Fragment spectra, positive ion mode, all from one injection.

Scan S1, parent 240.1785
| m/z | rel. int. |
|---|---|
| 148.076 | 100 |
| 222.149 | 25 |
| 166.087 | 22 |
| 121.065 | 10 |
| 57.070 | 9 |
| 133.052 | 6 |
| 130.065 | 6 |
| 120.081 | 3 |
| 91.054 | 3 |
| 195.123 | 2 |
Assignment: Small ions: 57.070 C4H9+. Elutes at 109 s.

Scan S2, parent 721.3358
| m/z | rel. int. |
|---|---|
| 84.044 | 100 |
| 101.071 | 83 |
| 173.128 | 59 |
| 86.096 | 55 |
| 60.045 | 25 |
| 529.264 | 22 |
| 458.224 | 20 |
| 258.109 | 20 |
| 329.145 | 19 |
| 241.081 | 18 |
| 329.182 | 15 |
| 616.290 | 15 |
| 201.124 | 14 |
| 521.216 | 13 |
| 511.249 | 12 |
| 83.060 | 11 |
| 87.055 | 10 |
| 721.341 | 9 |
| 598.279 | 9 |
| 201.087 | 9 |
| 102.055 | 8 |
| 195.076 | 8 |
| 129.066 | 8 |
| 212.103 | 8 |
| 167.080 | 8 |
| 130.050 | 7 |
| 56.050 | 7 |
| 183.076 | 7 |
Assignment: Small ions: 173.128 C8H17N2O2+, 101.071 C4H9N2O+, 84.044 C4H6NO+. Elutes at 168 s.

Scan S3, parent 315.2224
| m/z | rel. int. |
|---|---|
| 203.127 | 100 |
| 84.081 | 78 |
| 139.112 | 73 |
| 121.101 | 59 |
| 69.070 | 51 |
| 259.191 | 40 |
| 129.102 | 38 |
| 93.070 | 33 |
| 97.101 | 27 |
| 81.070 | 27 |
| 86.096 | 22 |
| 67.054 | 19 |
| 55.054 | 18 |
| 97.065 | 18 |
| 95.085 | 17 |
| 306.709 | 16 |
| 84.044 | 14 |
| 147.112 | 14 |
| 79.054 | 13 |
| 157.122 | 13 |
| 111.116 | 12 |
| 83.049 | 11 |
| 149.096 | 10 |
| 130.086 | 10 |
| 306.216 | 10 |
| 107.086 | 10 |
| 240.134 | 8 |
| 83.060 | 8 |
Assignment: Small ions: 129.102 C6H13N2O+, 84.081 C5H10N+, 69.070 C5H9+. Elutes at 174 s.

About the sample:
Organism: Homo sapiens
Mass spectrometer: Q Exactive
Sample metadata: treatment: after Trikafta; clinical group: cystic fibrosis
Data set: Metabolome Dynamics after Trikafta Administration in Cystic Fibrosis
Keywords: Cystic fibrosis, TRIKAFTA
